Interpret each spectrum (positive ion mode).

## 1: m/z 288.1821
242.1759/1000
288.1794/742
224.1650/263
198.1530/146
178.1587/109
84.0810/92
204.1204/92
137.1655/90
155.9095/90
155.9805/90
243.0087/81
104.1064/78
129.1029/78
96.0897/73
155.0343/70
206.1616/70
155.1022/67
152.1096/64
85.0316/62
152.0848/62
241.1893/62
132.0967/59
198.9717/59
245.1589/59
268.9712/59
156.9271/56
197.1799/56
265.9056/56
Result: Likely formula C14H25NO5 ([M+H]+, ion C14H26NO5+). This scan alone may not settle the call. (p = 0.84). Retention time: 155 s.
Peaks: 84.0810 C5H10N+; 104.1064 C5H14NO+ (loss of C9H12O4); 155.0343 C7H7O4+ (loss of C7H19NO); 178.1587 C12H20N+ (loss of C2H6O5); 224.1650 C13H22NO2+ (loss of CH2O2 + H2O); 242.1759 C13H24NO3+ (loss of CH2O2); 288.1794 C14H26NO5+ (precursor)

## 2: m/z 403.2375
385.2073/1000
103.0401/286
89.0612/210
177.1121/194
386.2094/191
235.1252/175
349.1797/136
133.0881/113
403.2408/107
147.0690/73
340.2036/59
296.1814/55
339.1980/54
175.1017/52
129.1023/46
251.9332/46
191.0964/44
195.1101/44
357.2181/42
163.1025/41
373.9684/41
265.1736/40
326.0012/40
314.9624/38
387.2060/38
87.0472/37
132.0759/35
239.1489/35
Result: Reads as magnesium adduct ion (MgC14H36N4O6Na+). (p = 0.73). Retention time: 163 s.

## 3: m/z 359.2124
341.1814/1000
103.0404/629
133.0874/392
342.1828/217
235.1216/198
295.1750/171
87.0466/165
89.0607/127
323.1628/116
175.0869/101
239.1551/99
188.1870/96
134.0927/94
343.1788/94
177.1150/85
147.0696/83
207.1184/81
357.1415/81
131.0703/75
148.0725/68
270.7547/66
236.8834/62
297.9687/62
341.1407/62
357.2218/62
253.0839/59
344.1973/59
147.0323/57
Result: Reads as magnesium adduct ion (MgC17H35O4S+). This scan alone may not settle the call. (p = 0.79). Retention time: 156 s.

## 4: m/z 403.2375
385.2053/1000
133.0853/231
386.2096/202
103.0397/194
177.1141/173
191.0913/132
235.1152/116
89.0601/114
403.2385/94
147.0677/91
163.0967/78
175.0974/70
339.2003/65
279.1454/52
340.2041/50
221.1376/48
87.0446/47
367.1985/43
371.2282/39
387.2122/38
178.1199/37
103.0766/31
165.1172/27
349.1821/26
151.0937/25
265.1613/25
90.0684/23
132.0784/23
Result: Reads as magnesium adduct ion (MgC14H36N4O6Na+). (p = 0.73). Retention time: 161 s.

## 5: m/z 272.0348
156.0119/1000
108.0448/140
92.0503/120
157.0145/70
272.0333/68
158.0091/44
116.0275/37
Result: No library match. Ranked ion formulas (unconfirmed): C7H15NO6PS+ 0.15. Low-mass fragments fit 92.0503 C6H6N+. Retention time: 165 s.

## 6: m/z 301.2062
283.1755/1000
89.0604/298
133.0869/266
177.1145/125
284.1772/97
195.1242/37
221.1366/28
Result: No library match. No confident formula. Low-mass fragments fit 89.0604 C4H9O2+. Possible markers: 89.0604 (polyethylene glycol unit). Retention time: 145 s.

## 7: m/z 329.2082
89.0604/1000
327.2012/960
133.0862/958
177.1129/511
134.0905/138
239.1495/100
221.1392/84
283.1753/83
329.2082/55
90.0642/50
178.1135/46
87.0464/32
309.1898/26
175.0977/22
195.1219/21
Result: Ion formula probably C16H29N2O5+. Another ion of the same compound would help confirm this. (p = 0.82). Retention time: 153 s.
Peaks: 89.0604 C4H9O2+; 133.0862 C6H13O3+ (loss of C10H16N2O2); 177.1129 C8H17O4+ (loss of C8H12N2O); 221.1392 C10H21O5+ (loss of C6H8N2)

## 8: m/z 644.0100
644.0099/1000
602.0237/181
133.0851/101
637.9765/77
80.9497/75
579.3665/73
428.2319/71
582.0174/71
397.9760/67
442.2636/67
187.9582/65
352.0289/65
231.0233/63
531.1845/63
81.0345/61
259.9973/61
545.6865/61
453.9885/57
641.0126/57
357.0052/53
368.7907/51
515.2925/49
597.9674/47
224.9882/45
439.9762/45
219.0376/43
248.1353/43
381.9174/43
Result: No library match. No confident formula. Losses from the precursor: C2H6O to 597.9674. Low-mass fragments fit 81.0345 C5H5O+. Retention time: 152 s.

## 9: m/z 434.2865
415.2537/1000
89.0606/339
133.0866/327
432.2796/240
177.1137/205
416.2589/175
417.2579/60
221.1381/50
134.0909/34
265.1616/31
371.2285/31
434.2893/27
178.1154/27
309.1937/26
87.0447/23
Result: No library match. No confident formula. Low-mass fragments fit 133.0866 C6H13O3+, 89.0606 C4H9O2+. Possible markers: 133.0866 (polyethylene glycol unit), 89.0606 (polyethylene glycol unit). Retention time: 168 s.

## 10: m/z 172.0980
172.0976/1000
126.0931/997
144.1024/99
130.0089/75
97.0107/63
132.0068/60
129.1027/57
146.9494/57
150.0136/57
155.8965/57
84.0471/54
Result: Composition C8H14NO3+; not identified further. This scan alone may not settle the call. Retention time: 142 s.

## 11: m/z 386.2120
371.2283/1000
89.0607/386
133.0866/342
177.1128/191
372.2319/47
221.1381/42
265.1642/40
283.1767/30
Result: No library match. No confident formula. Low-mass fragments fit 133.0866 C6H13O3+, 89.0607 C4H9O2+. Possible markers: 133.0866 (polyethylene glycol unit), 89.0607 (polyethylene glycol unit). Retention time: 161 s.

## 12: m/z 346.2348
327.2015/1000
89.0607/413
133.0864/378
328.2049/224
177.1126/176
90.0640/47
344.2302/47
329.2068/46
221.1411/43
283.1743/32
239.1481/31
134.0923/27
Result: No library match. No confident formula. Low-mass fragments fit 133.0864 C6H13O3+, 89.0607 C4H9O2+. Possible markers: 133.0864 (polyethylene glycol unit), 89.0607 (polyethylene glycol unit). Retention time: 154 s.

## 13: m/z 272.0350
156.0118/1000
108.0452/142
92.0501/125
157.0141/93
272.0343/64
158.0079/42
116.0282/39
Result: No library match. Ranked ion formulas (unconfirmed): C7H15NO6PS+ 0.17. Low-mass fragments fit 108.0452 C6H6NO+, 92.0501 C6H6N+. Retention time: 164 s.

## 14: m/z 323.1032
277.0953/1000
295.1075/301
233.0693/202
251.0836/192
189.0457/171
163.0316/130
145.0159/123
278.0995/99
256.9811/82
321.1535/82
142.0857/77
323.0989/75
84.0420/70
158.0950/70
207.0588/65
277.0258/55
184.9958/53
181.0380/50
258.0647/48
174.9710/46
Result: Ion formula probably C18H15N2O4+. This scan alone may not settle the call. Retention time: 136 s.

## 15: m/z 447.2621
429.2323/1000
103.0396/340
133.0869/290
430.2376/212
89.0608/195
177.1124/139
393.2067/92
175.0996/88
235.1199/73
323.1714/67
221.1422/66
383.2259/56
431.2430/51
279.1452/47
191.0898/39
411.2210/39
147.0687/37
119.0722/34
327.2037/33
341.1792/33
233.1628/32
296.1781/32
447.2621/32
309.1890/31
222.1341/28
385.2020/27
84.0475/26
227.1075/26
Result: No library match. Ranked ion formulas (unconfirmed): C20H39N4O5S+ 0.14. Low-mass fragments fit 133.0869 C6H13O3+, 103.0396 C4H7O3+, 89.0608 C4H9O2+. Possible markers: 133.0869 (polyethylene glycol unit), 89.0608 (polyethylene glycol unit). Retention time: 169 s.

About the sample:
Organism: Homo sapiens
Acquired on: maXis
Study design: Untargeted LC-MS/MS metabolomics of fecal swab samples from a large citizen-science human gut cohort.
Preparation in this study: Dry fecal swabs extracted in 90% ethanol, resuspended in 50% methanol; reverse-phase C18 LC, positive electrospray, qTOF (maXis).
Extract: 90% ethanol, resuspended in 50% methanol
Material: feces
Clinical group: unhealthy (not otherwise specified)
Dataset: AmericanGut3K dataset
Keywords: Fecal
